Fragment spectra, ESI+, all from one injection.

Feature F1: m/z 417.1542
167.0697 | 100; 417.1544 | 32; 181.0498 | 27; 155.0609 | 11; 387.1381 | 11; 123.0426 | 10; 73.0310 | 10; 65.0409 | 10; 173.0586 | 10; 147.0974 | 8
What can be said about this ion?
Likely formula C22H24O8 ([M+H]+, ion C22H25O8+). A better scan would help confirm this. It comes off at 6.6 min.
Annotated peaks: 417.1544 = C22H25O8+ (precursor); 181.0498 = C9H9O4+; 173.0586 = C11H9O2+; 167.0697 = C9H11O3+; 123.0426 = C7H7O2+

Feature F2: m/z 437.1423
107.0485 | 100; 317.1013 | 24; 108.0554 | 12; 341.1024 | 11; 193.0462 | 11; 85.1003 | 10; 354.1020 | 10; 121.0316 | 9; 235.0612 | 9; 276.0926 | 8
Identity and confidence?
[M+H]+ of C21H24O10; a weak lead is Nothofagin, O=C(CCc1ccc(O)cc1)c1c(O)cc(O)c(C2OC(CO)C(O)C(O)C2O)c1O or something close to it. It comes off at 7.4 min.
Annotated peaks: 341.1024 = C19H17O6+ (loss of C2H8O4); 317.1013 = C17H17O6+; 235.0612 = C12H11O5+; 107.0485 = C7H7O+; 85.1003 = C6H13+

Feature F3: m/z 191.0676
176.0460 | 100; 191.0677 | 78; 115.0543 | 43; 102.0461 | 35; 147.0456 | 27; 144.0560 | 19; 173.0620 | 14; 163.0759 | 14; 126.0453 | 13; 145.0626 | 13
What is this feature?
Mass differences fit CH2O2 to 145.0626. No formula scored well. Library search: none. It comes off at 6.4 min.

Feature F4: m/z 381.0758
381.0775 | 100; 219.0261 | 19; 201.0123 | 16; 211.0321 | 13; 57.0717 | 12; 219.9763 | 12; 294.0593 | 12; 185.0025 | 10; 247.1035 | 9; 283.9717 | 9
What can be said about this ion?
Tentative composition C15H18NaO10+. A better scan would help confirm this. It comes off at 1.4 min.

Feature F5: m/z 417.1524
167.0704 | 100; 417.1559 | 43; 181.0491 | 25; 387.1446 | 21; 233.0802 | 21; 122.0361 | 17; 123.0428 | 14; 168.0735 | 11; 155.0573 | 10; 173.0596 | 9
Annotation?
Tentative composition C22H25O8+. It comes off at 6.4 min.
Annotated peaks: 417.1559 = C22H25O8+ (precursor); 387.1446 = C21H23O7+ (loss of CH2O); 233.0802 = C13H13O4+; 181.0491 = C9H9O4+; 173.0596 = C11H9O2+; 167.0704 = C9H11O3+; 123.0428 = C7H7O2+; 122.0361 = C7H6O2+•

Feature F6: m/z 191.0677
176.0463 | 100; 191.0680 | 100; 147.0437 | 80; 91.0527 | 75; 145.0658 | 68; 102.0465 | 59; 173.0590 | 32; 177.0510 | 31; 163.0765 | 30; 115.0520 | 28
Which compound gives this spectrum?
Tentative composition C9H12NaO3+. A better scan would help confirm this. It comes off at 6.2 min.

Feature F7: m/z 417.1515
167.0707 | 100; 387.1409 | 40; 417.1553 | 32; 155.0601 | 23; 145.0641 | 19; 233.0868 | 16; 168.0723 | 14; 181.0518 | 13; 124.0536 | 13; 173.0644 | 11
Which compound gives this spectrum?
The ion is C22H25O8+. A better scan would help confirm this. It comes off at 6.4 min.
Possible structures for C22H26O9 [M+H-H2O]+ (probability): Ciwujiatone, COc1cc(C(=O)C2COC(c3cc(OC)c(O)c(OC)c3)C2CO)cc(OC)c1O: 0.30; something else: 0.70
Annotated peaks: 417.1553 = C22H25O8+ (precursor); 387.1409 = C21H23O7+ (loss of CH2O); 167.0707 = C9H11O3+; 145.0641 = C10H9O+

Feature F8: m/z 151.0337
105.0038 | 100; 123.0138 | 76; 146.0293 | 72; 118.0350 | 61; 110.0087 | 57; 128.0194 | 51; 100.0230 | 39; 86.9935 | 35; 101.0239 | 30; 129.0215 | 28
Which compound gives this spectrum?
Likely magnesium adduct ion: MgC5H7N2O2+. A better scan would help confirm this. It comes off at 1.1 min.

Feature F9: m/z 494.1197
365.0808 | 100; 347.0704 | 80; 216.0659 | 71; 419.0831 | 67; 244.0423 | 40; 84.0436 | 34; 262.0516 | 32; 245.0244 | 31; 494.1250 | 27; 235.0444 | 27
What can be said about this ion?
Tentative composition C21H24N3O9S+. It comes off at 6.9 min.
Possible structures for C21H23N3O9S [M+H]+ (probability): CC1=C(SCC(NC(=O)CCC(N)C(=O)O)C(=O)NCC(=O)O)C(=O)c2c(O)cccc2C1=O: 0.12; something else: 0.88
Annotated peaks: 494.1250 = C21H24N3O9S+ (precursor); 365.0808 = C16H17N2O6S+; 347.0704 = C16H15N2O5S+; 262.0516 = C13H12NO3S+; 235.0444 = C8H11O8+; 84.0436 = C4H6NO+

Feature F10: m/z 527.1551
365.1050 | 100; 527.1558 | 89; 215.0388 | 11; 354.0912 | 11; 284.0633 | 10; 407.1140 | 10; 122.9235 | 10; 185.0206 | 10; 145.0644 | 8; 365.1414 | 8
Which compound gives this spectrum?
Likely formula C18H32O16 ([M+Na]+, ion C18H32NaO16+). It comes off at 1.2 min.
Annotated peaks: 527.1558 = C18H32NaO16+ (precursor); 407.1140 = C14H24NaO12+; 365.1050 = C12H22NaO11+; 354.0912 = C16H18O9+•; 215.0388 = C5H11O9+; 145.0644 = C10H9O+

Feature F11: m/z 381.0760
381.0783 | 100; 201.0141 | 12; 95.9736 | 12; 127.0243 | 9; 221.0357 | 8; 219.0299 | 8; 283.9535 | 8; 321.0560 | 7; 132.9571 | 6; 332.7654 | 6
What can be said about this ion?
Tentative composition C15H18NaO10+. A better scan would help confirm this. It comes off at 1.4 min.

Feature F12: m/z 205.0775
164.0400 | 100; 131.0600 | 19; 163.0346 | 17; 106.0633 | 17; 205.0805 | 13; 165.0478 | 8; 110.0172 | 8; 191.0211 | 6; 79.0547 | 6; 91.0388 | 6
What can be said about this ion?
Likely formula C11H12N2S ([M+H]+, ion C11H13N2S+). A better scan would help confirm this. It comes off at 6.4 min.
Possible structures for C11H12N2S [M+H]+ (probability): 6-methyl-2-prop-2-enylsulfanyl-1H-benzimidazole, C=CCSc1nc2ccc(C)cc2[nH]1: 0.17; something else: 0.83
Annotated peaks: 205.0805 = C11H13N2S+ (precursor); 165.0478 = C8H9N2S+ (loss of C3H4); 164.0400 = C8H8N2S+•; 131.0600 = C8H7N2+ (loss of C3H6S); 79.0547 = C6H7+

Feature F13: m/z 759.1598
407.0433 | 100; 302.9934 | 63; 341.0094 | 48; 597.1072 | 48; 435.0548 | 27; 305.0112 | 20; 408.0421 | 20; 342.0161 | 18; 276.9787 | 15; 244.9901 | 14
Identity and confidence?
Mass differences fit C6H10O5 to 597.1072, C12H20O10 to 435.0548. No formula scored well. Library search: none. It comes off at 6.2 min.

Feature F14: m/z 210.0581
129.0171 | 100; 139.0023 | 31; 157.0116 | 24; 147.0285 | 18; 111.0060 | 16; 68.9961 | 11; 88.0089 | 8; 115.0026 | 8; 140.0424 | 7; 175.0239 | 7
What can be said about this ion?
Likely Citric acid, O=C(O)CC(O)(CC(=O)O)C(=O)O (C6H8O7, [M+NH4]+). It comes off at 2.1 min.
Possible structures for C6H8O7 [M+NH4]+ (probability): Citric acid, O=C(O)CC(O)(CC(=O)O)C(=O)O: 0.83; something else: 0.17
Annotated peaks: 175.0239 = C6H7O6+ (loss of H2O + NH3); 157.0116 = C6H5O5+ (loss of 2 H2O + NH3); 147.0285 = C5H7O5+ (loss of CH5NO2); 129.0171 = C5H5O4+ (loss of CH7NO3); 115.0026 = C4H3O4+ (loss of C2H9NO3); 68.9961 = C3HO2+

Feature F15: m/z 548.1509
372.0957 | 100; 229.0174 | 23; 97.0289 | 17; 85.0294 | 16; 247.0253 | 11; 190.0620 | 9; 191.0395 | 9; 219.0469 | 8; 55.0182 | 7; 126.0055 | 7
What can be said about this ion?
Fragments with one fitting formula: 97.0289 C5H5O2+, 85.0294 C4H5O2+, 55.0182 C3H3O+. No formula scored well. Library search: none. It comes off at 6.2 min.

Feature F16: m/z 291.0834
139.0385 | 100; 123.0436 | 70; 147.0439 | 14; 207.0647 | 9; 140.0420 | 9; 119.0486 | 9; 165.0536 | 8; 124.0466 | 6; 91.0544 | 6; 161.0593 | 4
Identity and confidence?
Likely epicatechin, Oc1cc(O)c2c(c1)OC(c1ccc(O)c(O)c1)C(O)C2 (C15H14O6, [M+H]+). It comes off at 5.5 min.
Possible structures for C15H14O6 [M+H]+ (probability): epicatechin, Oc1cc(O)c2c(c1)OC(c1ccc(O)c(O)c1)C(O)C2: 0.83; something else: 0.17
Annotated peaks: 207.0647 = C11H11O4+ (loss of C4H4O2); 165.0536 = C9H9O3+; 161.0593 = C10H9O2+; 147.0439 = C9H7O2+; 139.0385 = C7H7O3+; 123.0436 = C7H7O2+; 119.0486 = C8H7O+; 91.0544 = C7H7+ benzyl/tropylium

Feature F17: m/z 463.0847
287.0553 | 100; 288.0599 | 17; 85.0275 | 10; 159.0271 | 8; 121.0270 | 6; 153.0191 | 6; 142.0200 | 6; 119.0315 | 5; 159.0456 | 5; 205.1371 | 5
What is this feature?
Likely formula C21H18O12 ([M+H]+, ion C21H19O12+). A better scan would help confirm this. It comes off at 7.7 min.
Possible structures for C21H18O12 [M+H]+ (probability): Scutellarein-7-glucuronide, O=C(O)C1OC(Oc2cc3oc(-c4ccc(O)cc4)cc(=O)c3c(O)c2O)C(O)C(O)C1O: 0.09; Kaempferol 3-glucuronide, O=C(O)C1OC(Oc2c(-c3ccc(O)cc3)oc3cc(O)cc(O)c3c2=O)C(O)C(O)C1O: 0.07; Luteolin 3'-o-glucuronide, O=C(O)C1OC(Oc2cc(-c3cc(=O)c4c(O)cc(O)cc4o3)ccc2O)C(O)C(O)C1O: 0.03; something else: 0.81
Annotated peaks: 287.0553 = C15H11O6+; 153.0191 = C7H5O4+; 121.0270 = C7H5O2+; 85.0275 = C4H5O2+

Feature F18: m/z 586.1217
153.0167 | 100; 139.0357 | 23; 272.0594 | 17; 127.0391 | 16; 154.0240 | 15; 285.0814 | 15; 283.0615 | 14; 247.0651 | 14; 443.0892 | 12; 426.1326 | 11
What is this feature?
Tentative composition C24H28NO14S+. A better scan would help confirm this. It comes off at 6.5 min.
Annotated peaks: 443.0892 = C18H21NO10S+•; 285.0814 = C9H17O10+; 247.0651 = C6H15O10+; 153.0167 = C7H5O4+; 127.0391 = C6H7O3+

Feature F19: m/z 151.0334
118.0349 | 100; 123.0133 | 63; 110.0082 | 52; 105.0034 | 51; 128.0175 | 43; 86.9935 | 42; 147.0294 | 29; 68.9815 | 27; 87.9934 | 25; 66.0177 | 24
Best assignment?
Likely magnesium adduct ion: MgC5H7N2O2+. It comes off at 1.0 min.

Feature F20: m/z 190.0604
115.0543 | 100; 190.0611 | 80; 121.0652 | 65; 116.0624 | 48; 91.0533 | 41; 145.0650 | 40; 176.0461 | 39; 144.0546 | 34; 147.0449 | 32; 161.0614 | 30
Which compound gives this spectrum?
Tentative composition C9H8N3O2+. A better scan would help confirm this. It comes off at 7.1 min.

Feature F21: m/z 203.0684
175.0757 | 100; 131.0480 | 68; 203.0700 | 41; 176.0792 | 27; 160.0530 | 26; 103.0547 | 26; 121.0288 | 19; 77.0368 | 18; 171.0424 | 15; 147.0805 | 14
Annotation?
Tentative composition C12H11O3+. A better scan would help confirm this. It comes off at 7.4 min.
Annotated peaks: 203.0700 = C12H11O3+ (precursor); 175.0757 = C11H11O2+ (loss of CO); 171.0424 = C11H7O2+ (loss of CH4O); 147.0805 = C10H11O+ (loss of C2O2); 131.0480 = C9H7O+ (loss of C3H4O2); 121.0288 = C7H5O2+ (loss of C5H6O); 103.0547 = C8H7+

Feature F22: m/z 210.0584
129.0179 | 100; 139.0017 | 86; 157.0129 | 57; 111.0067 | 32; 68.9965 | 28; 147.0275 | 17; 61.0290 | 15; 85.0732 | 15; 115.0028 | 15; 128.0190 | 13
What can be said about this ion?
Likely Citric acid, O=C(O)CC(O)(CC(=O)O)C(=O)O (C6H8O7, [M+NH4]+). It comes off at 2.1 min.
Possible structures for C6H8O7 [M+NH4]+ (probability): Citric acid, O=C(O)CC(O)(CC(=O)O)C(=O)O: 0.81; something else: 0.19
Annotated peaks: 157.0129 = C6H5O5+ (loss of 2 H2O + NH3); 147.0275 = C5H7O5+ (loss of CH5NO2); 129.0179 = C5H5O4+ (loss of CH7NO3); 115.0028 = C4H3O4+ (loss of C2H9NO3); 111.0067 = C5H3O3+ (loss of CH9NO4); 68.9965 = C3HO2+; 61.0290 = C2H5O2+

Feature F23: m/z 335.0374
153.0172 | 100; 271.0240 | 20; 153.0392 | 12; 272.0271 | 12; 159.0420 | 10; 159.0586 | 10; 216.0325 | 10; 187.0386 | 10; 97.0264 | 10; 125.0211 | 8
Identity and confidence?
The ion is C15H11O9+. A better scan would help confirm this. It comes off at 6.5 min.
Annotated peaks: 187.0386 = C11H7O3+; 153.0172 = C7H5O4+

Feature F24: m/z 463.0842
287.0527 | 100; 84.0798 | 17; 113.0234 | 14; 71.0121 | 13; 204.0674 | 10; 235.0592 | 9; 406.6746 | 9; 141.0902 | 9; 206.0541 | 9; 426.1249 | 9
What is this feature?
Mass differences fit C6H8O6 to 287.0527. Fragments with one fitting formula: 113.0234 C5H5O3+, 84.0798 C5H10N+, 71.0121 C3H3O2+. Commonly read as 84.0798 (lysine or pipecolate immonium), though other structures fit. No formula scored well. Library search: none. It comes off at 7.7 min.

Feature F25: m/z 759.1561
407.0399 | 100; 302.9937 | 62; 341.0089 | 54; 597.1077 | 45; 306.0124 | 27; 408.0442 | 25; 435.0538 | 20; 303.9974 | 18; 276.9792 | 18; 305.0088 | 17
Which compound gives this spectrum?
Mass differences fit C6H10O5 to 597.1077, C12H20O10 to 435.0538. No formula scored well. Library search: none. It comes off at 6.2 min.

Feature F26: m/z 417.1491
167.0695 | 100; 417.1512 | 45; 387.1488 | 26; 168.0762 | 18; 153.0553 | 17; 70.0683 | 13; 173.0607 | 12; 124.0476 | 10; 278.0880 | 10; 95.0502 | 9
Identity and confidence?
Tentative composition C22H25O8+. A better scan would help confirm this. It comes off at 6.6 min.
Annotated peaks: 417.1512 = C22H25O8+ (precursor); 173.0607 = C11H9O2+; 167.0695 = C9H11O3+; 153.0553 = C8H9O3+; 95.0502 = C6H7O+

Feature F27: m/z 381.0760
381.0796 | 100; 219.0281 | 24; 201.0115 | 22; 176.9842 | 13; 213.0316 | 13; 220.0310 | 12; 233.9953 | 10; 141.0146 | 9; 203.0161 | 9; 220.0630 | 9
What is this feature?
Tentative composition C15H18NaO10+. A better scan would help confirm this. It comes off at 1.4 min.

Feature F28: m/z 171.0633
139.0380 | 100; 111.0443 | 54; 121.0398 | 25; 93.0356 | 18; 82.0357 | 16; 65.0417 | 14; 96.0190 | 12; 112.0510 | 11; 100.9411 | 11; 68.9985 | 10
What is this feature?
Likely formula C8H10O4 ([M+H]+, ion C8H11O4+). A better scan would help confirm this. It comes off at 3.3 min.
Annotated peaks: 139.0380 = C7H7O3+ (loss of CH4O); 111.0443 = C6H7O2+ (loss of C2H4O2)

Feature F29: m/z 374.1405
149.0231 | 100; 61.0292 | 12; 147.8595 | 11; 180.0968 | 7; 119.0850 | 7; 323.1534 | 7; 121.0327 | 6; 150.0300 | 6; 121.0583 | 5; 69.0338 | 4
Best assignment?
Tentative composition C16H24NO9+. A better scan would help confirm this. It comes off at 7.1 min.
Possible structures for C16H20O9 [M+NH4]+ (probability): CCOC(=O)c1ccccc1C(=O)OC1OC(CO)C(O)C(O)C1O (in silico): 0.10; something else: 0.90
Annotated peaks: 149.0231 = C8H5O3+; 119.0850 = C9H11+; 69.0338 = C4H5O+; 61.0292 = C2H5O2+

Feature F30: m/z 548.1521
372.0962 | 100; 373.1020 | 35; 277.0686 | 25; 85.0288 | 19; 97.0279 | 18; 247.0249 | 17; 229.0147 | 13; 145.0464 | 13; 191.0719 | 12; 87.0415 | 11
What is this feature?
Fragments with one fitting formula: 85.0288 C4H5O2+. No formula scored well. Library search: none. It comes off at 6.2 min.

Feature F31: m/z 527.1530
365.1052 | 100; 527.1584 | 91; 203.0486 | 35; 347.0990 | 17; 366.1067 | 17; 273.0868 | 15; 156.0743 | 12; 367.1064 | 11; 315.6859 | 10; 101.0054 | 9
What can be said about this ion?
Tentative composition C18H32NaO16+. It comes off at 1.2 min.
Annotated peaks: 527.1584 = C18H32NaO16+ (precursor); 367.1064 = C10H23O14+; 365.1052 = C12H22NaO11+

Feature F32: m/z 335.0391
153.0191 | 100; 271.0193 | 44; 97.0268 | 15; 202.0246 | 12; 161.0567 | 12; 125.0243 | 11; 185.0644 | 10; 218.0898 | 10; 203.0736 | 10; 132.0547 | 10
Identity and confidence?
Likely formula C15H10O9 ([M+H]+, ion C15H11O9+). A better scan would help confirm this. It comes off at 6.3 min.
Annotated peaks: 202.0246 = C11H6O4+•; 153.0191 = C7H5O4+; 125.0243 = C6H5O3+

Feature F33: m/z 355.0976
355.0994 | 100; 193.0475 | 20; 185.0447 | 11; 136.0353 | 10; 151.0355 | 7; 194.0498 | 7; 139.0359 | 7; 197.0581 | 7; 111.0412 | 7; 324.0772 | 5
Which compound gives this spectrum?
Likely formula C14H20O9 ([M+Na]+, ion C14H20NaO9+). A better scan would help confirm this. It comes off at 3.2 min.
Possible structures for C14H20O9 [M+Na]+ (probability): Koaburaside, COc1cc(OC2OC(CO)C(O)C(O)C2O)cc(OC)c1O: 0.13; Leonuriside A, COc1cc(O)cc(OC)c1OC1OC(CO)C(O)C(O)C1O: 0.07; COc1ccc(O)c(OC2OC(CO)C(O)C(O)C2O)c1OC: 0.03; something else: 0.77
Annotated peaks: 355.0994 = C14H20NaO9+ (precursor); 193.0475 = C8H10NaO4+; 185.0447 = C8H9O5+; 151.0355 = C6H8NaO3+; 139.0359 = C5H8NaO3+; 111.0412 = C4H8NaO2+

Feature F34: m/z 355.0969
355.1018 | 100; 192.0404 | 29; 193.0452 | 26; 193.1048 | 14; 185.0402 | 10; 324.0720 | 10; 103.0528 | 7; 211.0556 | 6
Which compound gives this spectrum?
[M+Na]+ of C14H20O9; a weak lead is Leonuriside A, COc1cc(O)cc(OC)c1OC1OC(CO)C(O)C(O)C1O or something close to it. It comes off at 3.2 min.
Possible structures for C14H20O9 [M+Na]+ (probability): Leonuriside A, COc1cc(O)cc(OC)c1OC1OC(CO)C(O)C(O)C1O: 0.16; Koaburaside, COc1cc(OC2OC(CO)C(O)C(O)C2O)cc(OC)c1O: 0.10; something else: 0.74
Annotated peaks: 355.1018 = C14H20NaO9+ (precursor); 211.0556 = C8H12NaO5+; 193.0452 = C8H10NaO4+; 185.0402 = C6H10NaO5+

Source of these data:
Sample origin: Nepenthes x ventrata
MS platform: Bruker Daltonics maXis series
Sample metadata: method: diluted 1:10 injection, positive mode; extract: polar (methanol buffer); time: 72 h; treatment: fed Drosophila melanogaster; material: leaf blade
Project: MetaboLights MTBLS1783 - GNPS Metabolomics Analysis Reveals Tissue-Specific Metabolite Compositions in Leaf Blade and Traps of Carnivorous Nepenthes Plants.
